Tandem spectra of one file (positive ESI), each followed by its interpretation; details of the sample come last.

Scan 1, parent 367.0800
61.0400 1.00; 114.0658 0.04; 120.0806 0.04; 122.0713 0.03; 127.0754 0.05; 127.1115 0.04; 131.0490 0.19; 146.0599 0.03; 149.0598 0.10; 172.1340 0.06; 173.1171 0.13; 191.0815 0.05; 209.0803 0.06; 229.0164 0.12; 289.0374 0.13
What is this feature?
Tentative formulas, best first: C12H19N2O9S+ (score 0.76, explains 89%). Top candidate: [M+H]+ of C12H18N2O9S. Under C12H19N2O9S+: main product ions: 289.0374 C11H13O7S+, 229.0164 C9H9O5S+, 209.0803 C11H13O4+, 191.0815 C10H11N2O2+, 173.1171 C9H17O3+, 172.1340 C9H18NO2+, 149.0598 C9H9O2+, 131.0490 C9H7O+, 127.0754 C7H11O2+. Observed at 62 s.

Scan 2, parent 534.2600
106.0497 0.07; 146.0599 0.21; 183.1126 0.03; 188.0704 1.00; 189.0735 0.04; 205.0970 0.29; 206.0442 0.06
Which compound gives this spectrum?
Fragments with one fitting formula: 106.0497 C3H8NO3+. Tentative formulas, best first: C30H36N3O6+ (score 0.12, explains 97%). Observed at 62 s.

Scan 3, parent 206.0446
84.9597 0.05; 118.0650 0.07 (C8H8N+ loss of C2O4); 132.0442 0.04 (C8H6NO+ loss of C2H2O3); 144.0807 0.08; 146.0599 0.49; 147.0635 0.08; 159.0915 0.05; 163.0025 0.05; 178.0498 1.00 (C9H8NO3+ loss of CO); 179.0533 0.05; 188.0704 0.54; 189.0740 0.12; 206.0447 0.86 (C10H8NO4+ (precursor))
Identity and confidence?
Likely xanthurenic acid, O=C(O)c1cc(O)c2cccc(O)c2n1 (C10H7NO4, [M+H]+). Likely class: Quinolines and derivatives. Observed at 63 s.
Ranked candidates for C10H7NO4 [M+H]+: xanthurenic acid, O=C(O)c1cc(O)c2cccc(O)c2n1: 0.75; something else: 0.25

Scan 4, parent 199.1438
70.0654 0.06 (C4H8N+ loss of C6H11NO2); 74.0967 0.05 (C4H12N+ loss of C6H7NO2); 81.0336 0.08 (C5H5O+ loss of C5H14N2O); 85.0284 0.06 (C4H5O2+ loss of C6H14N2); 93.0698 0.16 (C7H9+ loss of C3H10N2O2); 95.0491 0.06 (C6H7O+ loss of C4H12N2O); 97.0758 0.07 (C5H9N2+ loss of C5H10O2); 98.0600 0.14 (C5H8NO+ loss of C5H11NO); 107.0854 0.07 (C8H11+ loss of C2H8N2O2); 121.0646 0.06 (C8H9O+ loss of C2H10N2O); 121.0757 0.14 (C7H9N2+ loss of C3H10O2); 124.0392 0.07; 125.0705 0.05 (C6H9N2O+ loss of C4H10O); 125.0958 0.09 (C8H13O+ loss of C2H6N2O); 135.0076 0.07; 135.0802 0.24 (C9H11O+ loss of CH8N2O); 135.0914 0.14 (C8H11N2+ loss of C2H8O2); 139.0758 0.07 (C8H11O2+ loss of C2H8N2); 139.1228 0.08 (C8H15N2+ loss of C2H4O2); 140.0467 0.06; 140.1068 0.96 (C8H14NO+ loss of C2H5NO); 140.1430 0.09 (C9H18N+ loss of CHNO2); 152.0814 0.10; 153.0907 0.17 (C9H13O2+ loss of CH6N2); 153.1022 0.08 (C8H13N2O+ loss of C2H6O); 153.1384 0.43 (C9H17N2+ loss of CH2O2); 154.0858 0.21 (C8H12NO2+ loss of C2H7N); 154.1223 0.11 (C9H16NO+ loss of CH3NO); 156.0641 0.11; 157.1335 0.36 (C8H17N2O+ loss of C2H2O); 163.0748 0.08; 163.0865 0.28; 171.0876 0.30; 181.0714 0.07; 181.0979 0.19; 199.1438 1.00 (C10H19N2O2+ (precursor))
Identity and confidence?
Ion C10H19N2O2+, likely [M+H]+ of C10H18N2O2; structure open. Observed at 63 s.

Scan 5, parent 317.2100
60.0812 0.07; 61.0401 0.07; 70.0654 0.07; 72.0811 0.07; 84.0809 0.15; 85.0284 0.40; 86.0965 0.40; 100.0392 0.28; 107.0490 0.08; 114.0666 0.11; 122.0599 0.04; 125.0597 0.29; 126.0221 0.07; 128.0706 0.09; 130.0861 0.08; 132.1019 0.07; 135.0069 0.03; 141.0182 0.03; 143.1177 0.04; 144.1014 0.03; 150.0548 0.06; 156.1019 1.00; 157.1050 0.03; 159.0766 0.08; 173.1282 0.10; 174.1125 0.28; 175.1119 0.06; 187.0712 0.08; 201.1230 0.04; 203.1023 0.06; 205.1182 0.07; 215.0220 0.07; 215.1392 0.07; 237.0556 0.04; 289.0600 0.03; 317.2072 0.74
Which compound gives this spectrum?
Fragments with one fitting formula: 125.0597 C7H9O2+, 107.0490 C7H7O+, 100.0392 C4H6NO2+, 86.0965 C5H12N+, 85.0284 C4H5O2+, 84.0809 C5H10N+, 72.0811 C4H10N+, 70.0654 C4H8N+, 60.0812 C3H10N+. Commonly read as 86.0965 (leucine or isoleucine immonium), 85.0284 (the acylcarnitine marker), though other structures fit. Observed at 63 s.

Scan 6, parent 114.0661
68.0498 0.01; 69.0701 0.02; 70.0654 0.01; 72.0446 0.02 (C3H6NO+ loss of CH2N2); 72.0810 0.01; 79.0543 0.01; 86.0713 0.11 (C3H8N3+ loss of CO); 96.0807 0.01; 104.0817 0.03; 114.0661 1.00 (C4H8N3O+ (precursor))
Which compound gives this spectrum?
Tentatively Creatinine, CN1CC(=O)NC1=N (C4H7N3O, [M+H]+). Observed at 63 s.
Ranked candidates: Creatinine, CN1CC(=O)NC1=N as [M+H]+: 0.53; Creatine, CN(CC(=O)O)C(=N)N as [M+H-H2O]+: 0.07; something else: 0.40

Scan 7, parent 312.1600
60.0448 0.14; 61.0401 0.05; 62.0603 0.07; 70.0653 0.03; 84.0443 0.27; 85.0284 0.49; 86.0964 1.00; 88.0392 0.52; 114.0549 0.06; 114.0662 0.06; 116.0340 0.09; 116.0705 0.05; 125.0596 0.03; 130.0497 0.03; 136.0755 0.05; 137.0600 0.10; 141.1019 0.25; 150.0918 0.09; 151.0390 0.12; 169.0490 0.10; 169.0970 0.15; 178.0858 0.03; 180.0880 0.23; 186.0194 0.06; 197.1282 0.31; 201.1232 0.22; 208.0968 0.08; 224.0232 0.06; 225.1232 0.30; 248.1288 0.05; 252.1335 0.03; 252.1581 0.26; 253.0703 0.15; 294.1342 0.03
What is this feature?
Fragments with one fitting formula: 150.0918 C9H12NO+, 141.1019 C7H13N2O+, 137.0600 C8H9O2+, 136.0755 C8H10NO+, 116.0705 C5H10NO2+, 116.0340 C4H6NO3+, 114.0662 C4H8N3O+, 114.0549 C5H8NO2+, 88.0392 C3H6NO2+, 86.0964 C5H12N+, 85.0284 C4H5O2+, 84.0443 C4H6NO+, 62.0603 C2H8NO+, 60.0448 C2H6NO+. Commonly read as 86.0964 (leucine or isoleucine immonium), 84.0443 (glutamate or glutamine fragment), though other structures fit. Tentative formulas, best first: C19H22NO3+ (score 0.12, explains 55%). Observed at 64 s.

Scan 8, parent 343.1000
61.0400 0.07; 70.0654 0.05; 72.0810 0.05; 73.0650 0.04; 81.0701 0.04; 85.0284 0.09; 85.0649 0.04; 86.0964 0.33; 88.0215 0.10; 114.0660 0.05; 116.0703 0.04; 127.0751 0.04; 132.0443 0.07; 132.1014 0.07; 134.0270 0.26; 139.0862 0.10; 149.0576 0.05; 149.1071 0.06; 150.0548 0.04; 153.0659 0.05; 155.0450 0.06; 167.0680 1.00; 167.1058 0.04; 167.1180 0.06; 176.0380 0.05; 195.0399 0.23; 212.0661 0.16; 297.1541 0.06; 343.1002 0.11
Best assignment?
Neutral losses: C6H8O6 to 167.0680. Fragments with one fitting formula: 155.0450 C6H7N2O3+, 149.1071 C9H13N2+, 139.0862 C7H11N2O+, 114.0660 C4H8N3O+, 86.0964 C5H12N+, 85.0284 C4H5O2+, 70.0654 C4H8N+. Commonly read as 86.0964 (leucine or isoleucine immonium), though other structures fit. Observed at 64 s.

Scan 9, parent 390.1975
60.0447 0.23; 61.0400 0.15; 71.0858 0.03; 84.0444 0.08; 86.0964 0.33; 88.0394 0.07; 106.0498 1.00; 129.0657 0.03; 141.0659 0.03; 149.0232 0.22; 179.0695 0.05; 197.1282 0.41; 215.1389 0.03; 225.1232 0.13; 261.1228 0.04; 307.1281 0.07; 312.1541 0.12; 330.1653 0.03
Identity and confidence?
Fragments with one fitting formula: 106.0498 C3H8NO3+, 88.0394 C3H6NO2+, 86.0964 C5H12N+, 84.0444 C4H6NO+, 60.0447 C2H6NO+. Commonly read as 86.0964 (leucine or isoleucine immonium), though other structures fit. Observed at 64 s.

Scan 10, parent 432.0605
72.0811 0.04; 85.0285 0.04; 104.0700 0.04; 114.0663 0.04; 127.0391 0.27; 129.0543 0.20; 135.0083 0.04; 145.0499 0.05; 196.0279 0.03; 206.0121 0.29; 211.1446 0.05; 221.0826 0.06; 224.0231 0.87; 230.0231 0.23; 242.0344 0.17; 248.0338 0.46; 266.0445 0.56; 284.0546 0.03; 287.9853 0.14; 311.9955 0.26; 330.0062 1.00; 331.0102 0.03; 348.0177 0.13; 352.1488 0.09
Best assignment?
Fragments with one fitting formula: 129.0543 C6H9O3+, 127.0391 C6H7O3+. Observed at 65 s.

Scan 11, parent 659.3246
60.0448 0.17 (C2H6NO+); 84.0444 0.04 (C4H6NO+); 86.0964 0.15 (C5H12N+); 88.0392 0.06 (C3H6NO2+); 106.0498 1.00 (C3H8NO3+); 141.0654 0.03; 197.1282 0.34 (C10H17N2O2+); 225.1233 0.10 (C11H17N2O3+); 312.1543 0.17 (C14H22N3O5+); 330.1660 0.07 (C14H24N3O6+)
Best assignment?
Ion formula probably C28H47N6O12+. Observed at 65 s.
Ranked candidates for C14H23N3O6 [2M+H]+: CC(C)CC(NC(=O)C1CCC(=O)N1)C(=O)NC(CO)C(=O)O (in silico): 0.20; something else: 0.80

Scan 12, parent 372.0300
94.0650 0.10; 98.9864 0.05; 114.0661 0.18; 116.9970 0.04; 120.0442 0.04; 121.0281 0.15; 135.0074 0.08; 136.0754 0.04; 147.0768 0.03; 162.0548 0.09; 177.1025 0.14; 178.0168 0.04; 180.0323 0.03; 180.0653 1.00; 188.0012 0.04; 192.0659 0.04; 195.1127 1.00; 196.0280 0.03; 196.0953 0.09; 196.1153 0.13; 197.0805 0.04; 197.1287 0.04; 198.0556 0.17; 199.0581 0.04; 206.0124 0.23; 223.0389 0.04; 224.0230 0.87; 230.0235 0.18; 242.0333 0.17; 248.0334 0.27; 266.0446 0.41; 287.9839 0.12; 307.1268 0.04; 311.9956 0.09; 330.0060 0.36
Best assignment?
Fragments with one fitting formula: 114.0661 C4H8N3O+, 94.0650 C6H8N+. Observed at 66 s.

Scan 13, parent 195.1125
70.0654 0.15 (C4H8N+ loss of C6H7NO2); 79.0542 0.05 (C6H7+ loss of C4H8N2O2); 83.0492 0.05 (C5H7O+ loss of C5H8N2O); 89.0597 0.20; 93.0698 0.05 (C7H9+ loss of C3H6N2O2); 95.0489 0.04 (C6H7O+ loss of C4H8N2O); 98.0598 0.04 (C5H8NO+ loss of C5H7NO); 105.0699 0.05 (C8H9+ loss of C2H6N2O2); 110.0964 0.06 (C7H12N+ loss of C3H3NO2); 111.0439 0.12 (C6H7O2+ loss of C4H8N2); 112.1118 0.06 (C7H14N+ loss of C3HNO2); 114.0550 0.04 (C5H8NO2+ loss of C5H7N); 120.0443 0.24 (C7H6NO+ loss of C3H9NO); 121.0283 0.61 (C7H5O2+ loss of C3H10N2); 121.0752 0.04 (C7H9N2+ loss of C3H6O2); 125.0596 0.24 (C7H9O2+ loss of C3H6N2); 133.0760 0.34 (C8H9N2+ loss of C2H6O2); 133.0857 0.04; 134.0598 0.19 (C8H8NO+ loss of C2H7NO); 135.0073 0.04; 135.0437 0.11 (C8H7O2+ loss of C2H8N2); 135.0547 0.04 (C7H7N2O+ loss of C3H8O); 139.1228 0.65 (C8H15N2+ loss of C2O2); 148.0755 0.04 (C9H10NO+ loss of CH5NO); 149.0708 0.07 (C8H9N2O+ loss of C2H6O); 149.1068 0.09 (C9H13N2+ loss of CH2O2); 150.0909 0.05 (C9H12NO+ loss of CH3NO); 152.0582 0.15 (C7H8N2O2+•); 153.0545 0.50; 167.1177 0.23 (C9H15N2O+ loss of CO); 177.0515 0.05; 177.0679 0.07; 177.1021 0.13 (C10H13N2O+ loss of H2O); 178.0862 0.06 (C10H12NO2+ loss of NH3); 178.1214 0.04; 195.1124 1.00 (C10H15N2O2+ (precursor))
Identity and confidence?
Ion C10H15N2O2+, likely [M+H]+ of C10H14N2O2; structure open. Observed at 67 s.

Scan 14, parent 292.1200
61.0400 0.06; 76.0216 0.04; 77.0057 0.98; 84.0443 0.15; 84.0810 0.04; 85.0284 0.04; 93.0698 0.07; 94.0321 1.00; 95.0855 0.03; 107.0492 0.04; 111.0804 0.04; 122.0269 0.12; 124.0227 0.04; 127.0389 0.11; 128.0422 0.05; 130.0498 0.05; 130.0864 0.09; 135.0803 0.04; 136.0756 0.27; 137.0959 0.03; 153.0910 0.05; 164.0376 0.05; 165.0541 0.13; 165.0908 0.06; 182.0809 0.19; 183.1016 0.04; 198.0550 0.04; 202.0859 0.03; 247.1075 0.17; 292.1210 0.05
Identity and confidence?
Fragments with one fitting formula: 136.0756 C8H10NO+, 130.0864 C6H12NO2+, 130.0498 C5H8NO3+, 127.0389 C6H7O3+, 93.0698 C7H9+, 84.0443 C4H6NO+. Commonly read as 136.0756 (tyrosine immonium), 84.0443 (glutamate or glutamine fragment), though other structures fit. Tentative formulas, best first: C12H22NO5S+ (score 0.32, explains 88%). Observed at 67 s.

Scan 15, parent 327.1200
61.0400 0.04; 69.0338 0.06 (C4H5O+); 73.0286 0.04 (C3H5O2+); 85.0284 0.28 (C4H5O2+); 86.0964 0.04; 103.0389 0.06 (C4H7O3+); 110.0599 0.16 (C6H8NO+); 114.0663 0.09; 120.0443 0.29 (C7H6NO+); 132.0445 0.04; 141.0180 0.07 (C6H5O4+ loss of C8H14N2O3); 148.0391 0.04; 150.0548 0.46 (C8H8NO2+ loss of C6H11NO5); 151.0580 0.07; 152.0705 0.23 (C8H10NO2+ loss of C6H9NO5); 156.1380 0.05; 162.0547 0.17 (C9H8NO2+ loss of C5H11NO5); 166.0861 0.04; 167.0702 0.06 (C9H11O3+ loss of C5H8N2O4); 167.1179 0.05 (C9H15N2O+ loss of C5H4O6); 170.0601 0.13 (C11H8NO+ loss of C3H11NO6); 172.0754 0.04; 195.0764 0.05 (C9H11N2O3+ loss of C5H8O4); 195.1123 0.05 (C10H15N2O2+ loss of C4H4O5); 198.0548 1.00 (C12H8NO2+ loss of C2H11NO5); 199.0579 0.08; 205.0607 0.11 (C10H9N2O3+ loss of C4H10O4); 216.0654 0.43 (C12H10NO3+ loss of C2H9NO4); 234.0759 0.10 (C12H12NO4+ loss of C2H7NO3); 273.0865 0.32 (C14H13N2O4+ loss of 3 H2O)
Identity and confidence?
Ion C14H19N2O7+, likely [M+H]+ of C14H18N2O7; structure open. Observed at 68 s.

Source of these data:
Organism: Homo sapiens
MS platform: Q Exactive
Preparation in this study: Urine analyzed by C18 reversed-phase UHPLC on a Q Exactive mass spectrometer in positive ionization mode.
Sample: clinical group: type 1 diabetes; method: C18 RP-UHPLC positive mode, Q Exactive; material: urine
Data set: SEED Grants - - Urine
